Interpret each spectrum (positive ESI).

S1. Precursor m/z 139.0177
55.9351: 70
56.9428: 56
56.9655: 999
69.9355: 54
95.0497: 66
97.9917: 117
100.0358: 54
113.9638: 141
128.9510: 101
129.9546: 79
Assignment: Reads as inorganic or metal-containing ion. Retention 751 s.

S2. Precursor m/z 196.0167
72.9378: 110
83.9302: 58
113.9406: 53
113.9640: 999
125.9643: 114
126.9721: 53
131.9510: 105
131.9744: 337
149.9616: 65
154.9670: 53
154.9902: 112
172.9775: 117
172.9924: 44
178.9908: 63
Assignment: Reads as inorganic or metal-containing ion. Retention 751 s.

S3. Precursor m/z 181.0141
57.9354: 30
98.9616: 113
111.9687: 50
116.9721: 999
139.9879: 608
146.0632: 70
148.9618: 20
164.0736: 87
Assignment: Reads as inorganic or metal-containing ion. Retention 753 s.

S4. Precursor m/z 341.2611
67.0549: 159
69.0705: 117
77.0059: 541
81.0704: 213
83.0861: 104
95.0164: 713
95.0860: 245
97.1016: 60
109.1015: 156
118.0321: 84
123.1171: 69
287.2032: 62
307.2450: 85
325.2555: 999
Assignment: Low-mass fragments fit 123.1171 C9H15+, 109.1015 C8H13+, 97.1016 C7H13+, 95.0860 C7H11+, 83.0861 C6H11+, 81.0704 C6H9+, 69.0705 C5H9+, 67.0549 C5H7+. Formula: undetermined. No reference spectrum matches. Retention 753 s.

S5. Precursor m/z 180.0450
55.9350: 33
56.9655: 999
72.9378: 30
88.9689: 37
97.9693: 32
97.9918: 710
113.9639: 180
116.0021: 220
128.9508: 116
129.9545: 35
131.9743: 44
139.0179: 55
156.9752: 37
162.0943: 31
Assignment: Likely calcium adduct ion: CaC6H10N3O+. Retention 754 s.

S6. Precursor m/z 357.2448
67.0549: 108 "C5H7+"
69.0705: 88 "C5H9+"
77.0058: 196 "C2H5OS+"
79.0548: 112 "C6H7+"
81.0703: 159 "C6H9+"
95.0163: 175 "C2H7O2S+"
95.0860: 122 "C7H11+"
109.1015: 78 "C8H13+"
183.1208: 77 "C11H19S+"
215.9877: 180
321.2237: 461
339.2349: 999 "C20H35O2S+ loss of H2O"
348.2679: 124
357.2421: 180
Assignment: Tentative composition C20H37O3S+. Retention 754 s.

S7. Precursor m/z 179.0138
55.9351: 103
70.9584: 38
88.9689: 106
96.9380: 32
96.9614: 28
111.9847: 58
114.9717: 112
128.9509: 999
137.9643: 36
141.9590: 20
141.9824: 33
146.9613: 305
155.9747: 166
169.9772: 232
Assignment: Reads as inorganic or metal-containing ion. Retention 754 s.

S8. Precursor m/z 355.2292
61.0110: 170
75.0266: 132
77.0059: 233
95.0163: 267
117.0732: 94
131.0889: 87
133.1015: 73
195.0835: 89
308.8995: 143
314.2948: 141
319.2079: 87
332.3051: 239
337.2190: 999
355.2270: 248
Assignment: Mass differences fit H2O to 337.2190. Low-mass fragments fit 133.1015 C10H13+. Formula: undetermined. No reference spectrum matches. Retention 755 s.

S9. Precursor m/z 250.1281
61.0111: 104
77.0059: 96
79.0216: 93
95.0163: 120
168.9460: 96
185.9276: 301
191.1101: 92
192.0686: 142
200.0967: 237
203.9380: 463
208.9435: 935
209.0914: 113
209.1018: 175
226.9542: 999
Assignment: Formula: undetermined. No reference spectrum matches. Retention 755 s.

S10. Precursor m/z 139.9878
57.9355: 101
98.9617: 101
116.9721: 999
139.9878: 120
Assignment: Reads as inorganic or metal-containing ion. Retention 757 s.

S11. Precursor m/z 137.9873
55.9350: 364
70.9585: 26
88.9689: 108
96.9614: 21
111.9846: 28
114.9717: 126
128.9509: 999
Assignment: Reads as inorganic or metal-containing ion. Retention 757 s.

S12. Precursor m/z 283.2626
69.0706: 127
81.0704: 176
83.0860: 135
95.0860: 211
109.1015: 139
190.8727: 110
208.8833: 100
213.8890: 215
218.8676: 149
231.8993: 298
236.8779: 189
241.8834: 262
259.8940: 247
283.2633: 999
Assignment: Tentative composition C18H35O2+. Retention 757 s.

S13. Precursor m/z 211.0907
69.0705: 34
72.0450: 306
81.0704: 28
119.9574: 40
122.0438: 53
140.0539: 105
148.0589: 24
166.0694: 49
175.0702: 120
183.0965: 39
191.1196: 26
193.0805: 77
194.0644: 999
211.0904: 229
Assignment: Mass differences fit NH3 to 194.0644. Tentative formulas, best first: C10H15N2OS+ (score 0.62, explains 64%). Top candidate: [M+H]+ of C10H14N2OS. Assuming C10H15N2OS+: peaks explained: 194.0644 C10H12NOS+, 193.0805 C10H13N2S+, 166.0694 C9H12NS+, 140.0539 C7H10NS+, 72.0450 C3H6NO+. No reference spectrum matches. Retention 759 s.

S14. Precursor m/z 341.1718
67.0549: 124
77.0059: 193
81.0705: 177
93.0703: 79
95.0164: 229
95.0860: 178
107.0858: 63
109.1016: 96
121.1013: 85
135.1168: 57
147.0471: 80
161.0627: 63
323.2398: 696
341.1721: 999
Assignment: C19H26NaO4+; most likely C19H26O4 as [M+Na]+. No structure assigned. Retention 760 s.

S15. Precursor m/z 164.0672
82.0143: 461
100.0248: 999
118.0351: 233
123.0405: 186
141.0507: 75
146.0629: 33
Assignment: Likely magnesium adduct ion: MgC6H10N3O+. Retention 761 s.

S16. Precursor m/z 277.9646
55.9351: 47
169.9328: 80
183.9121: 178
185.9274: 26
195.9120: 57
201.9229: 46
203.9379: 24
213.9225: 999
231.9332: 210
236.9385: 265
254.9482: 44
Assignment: Reads as inorganic or metal-containing ion. Retention 761 s.

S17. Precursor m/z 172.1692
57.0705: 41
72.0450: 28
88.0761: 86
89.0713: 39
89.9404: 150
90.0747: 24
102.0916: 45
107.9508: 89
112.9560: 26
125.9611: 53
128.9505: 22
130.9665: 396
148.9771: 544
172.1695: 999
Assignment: C10H22NO+; most likely C10H21NO as [M+H]+. No structure assigned. Retention 761 s.

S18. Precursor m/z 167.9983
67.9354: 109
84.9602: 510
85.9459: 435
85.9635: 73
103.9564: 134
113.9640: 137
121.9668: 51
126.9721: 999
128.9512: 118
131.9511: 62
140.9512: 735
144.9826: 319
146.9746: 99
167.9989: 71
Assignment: Reads as inorganic or metal-containing ion. Retention 762 s.

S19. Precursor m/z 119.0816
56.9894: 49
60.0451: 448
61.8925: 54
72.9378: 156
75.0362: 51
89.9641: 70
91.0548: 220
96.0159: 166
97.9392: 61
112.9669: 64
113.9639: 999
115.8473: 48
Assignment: Tentative composition C4H11N2O2+. Some main peaks are unassigned, so the spectrum may be mixed. Retention 762 s.

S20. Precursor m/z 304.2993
58.0657: 47 "C3H8N+"
87.0282: 12
90.9258: 11
91.0546: 200 "C7H7+"
111.9479: 13
190.8720: 23
208.8821: 68
212.2371: 226 "C14H30N+ loss of C7H8"
218.2586: 16
218.2702: 16
226.8933: 47
263.1606: 24
280.8667: 23
304.2995: 999 "precursor"
Assignment: Composition C21H38N+; not identified further. A better scan would help confirm this. Retention 762 s.

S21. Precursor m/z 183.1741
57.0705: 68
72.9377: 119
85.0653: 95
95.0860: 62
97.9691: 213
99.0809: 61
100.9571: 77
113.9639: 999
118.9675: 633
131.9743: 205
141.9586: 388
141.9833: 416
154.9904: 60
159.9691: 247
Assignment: C12H23O+; most likely C12H22O as [M+H]+. No structure assigned. Some main peaks are unassigned, so the spectrum may be mixed. Retention 763 s.

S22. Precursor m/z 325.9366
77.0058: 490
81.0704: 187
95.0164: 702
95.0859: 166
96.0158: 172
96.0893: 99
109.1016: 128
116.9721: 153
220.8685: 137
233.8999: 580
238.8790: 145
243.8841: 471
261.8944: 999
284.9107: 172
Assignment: Reads as inorganic or metal-containing ion. A better scan would help confirm this. Retention 763 s.

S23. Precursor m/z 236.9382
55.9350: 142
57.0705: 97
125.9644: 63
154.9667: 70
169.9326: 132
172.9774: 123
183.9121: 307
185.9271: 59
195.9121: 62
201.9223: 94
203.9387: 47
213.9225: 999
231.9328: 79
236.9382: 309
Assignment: Reads as inorganic or metal-containing ion. Retention 763 s.

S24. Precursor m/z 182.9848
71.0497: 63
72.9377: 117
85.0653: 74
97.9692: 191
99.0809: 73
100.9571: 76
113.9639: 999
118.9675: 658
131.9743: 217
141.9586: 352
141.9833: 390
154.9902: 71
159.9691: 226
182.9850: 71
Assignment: Likely iron adduct ion: FeC5H7N2O2+. Retention 764 s.

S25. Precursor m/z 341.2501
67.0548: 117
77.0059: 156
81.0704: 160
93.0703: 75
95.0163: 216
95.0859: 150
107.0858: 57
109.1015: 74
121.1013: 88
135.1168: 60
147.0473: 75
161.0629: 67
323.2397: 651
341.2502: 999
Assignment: Mass differences fit H2O to 323.2397. Low-mass fragments fit 135.1168 C10H15+, 121.1013 C9H13+, 109.1015 C8H13+, 107.0858 C8H11+, 95.0859 C7H11+, 93.0703 C7H9+, 81.0704 C6H9+, 67.0548 C5H7+. Formula: undetermined. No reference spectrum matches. Retention 764 s.

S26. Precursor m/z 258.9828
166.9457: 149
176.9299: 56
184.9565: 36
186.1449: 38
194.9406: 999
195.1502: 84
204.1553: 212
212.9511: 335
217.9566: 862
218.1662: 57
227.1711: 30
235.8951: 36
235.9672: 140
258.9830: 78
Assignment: Reads as inorganic or metal-containing ion. Retention 765 s.

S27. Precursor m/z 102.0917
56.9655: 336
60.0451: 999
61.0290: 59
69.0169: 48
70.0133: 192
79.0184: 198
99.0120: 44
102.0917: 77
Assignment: Mass differences fit C3H6 to 60.0451. Low-mass fragments fit 60.0451 C2H6NO+. Formula: undetermined. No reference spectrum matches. Retention 766 s.

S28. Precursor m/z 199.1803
74.0970: 999 "C4H12N+"
81.0704: 81 "C6H9+"
83.0860: 148 "C6H11+"
99.0809: 283 "C6H11O+"
100.0761: 303 "C5H10NO+ loss of C6H13N"
106.9922: 81
113.0965: 264 "C7H13O+ loss of C4H10N2"
115.9641: 152
116.9619: 123
125.0024: 102
158.0027: 170
163.1480: 119
181.1582: 117
199.1803: 927 "precursor"
Assignment: C11H23N2O+; most likely C11H22N2O as [M+H]+. No structure assigned. Retention 768 s.
Ranked candidates for C11H22N2O [M+H]+: 3-cyclohexyl-1,1-diethylurea, CCN(CC)C(=O)NC1CCCCC1 (20%) | 1-butyl-3-cyclohexylurea, CCCCNC(=O)NC1CCCCC1 (4%) | 3-[(E)-2,3-dimethylbut-1-enyl]-1,1-diethylurea, CCN(CC)C(=O)NC=C(C)C(C)C (4%) | not listed (72%)

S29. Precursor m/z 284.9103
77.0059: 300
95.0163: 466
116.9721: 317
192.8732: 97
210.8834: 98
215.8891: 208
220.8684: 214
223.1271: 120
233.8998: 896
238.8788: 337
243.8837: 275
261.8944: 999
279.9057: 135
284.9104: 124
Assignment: Reads as inorganic or metal-containing ion. Retention 768 s.

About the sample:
Acquired on: Q Exactive
Method: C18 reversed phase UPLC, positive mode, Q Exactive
Run type: blank
Study: Massive Cotton pos gutcontent faeces
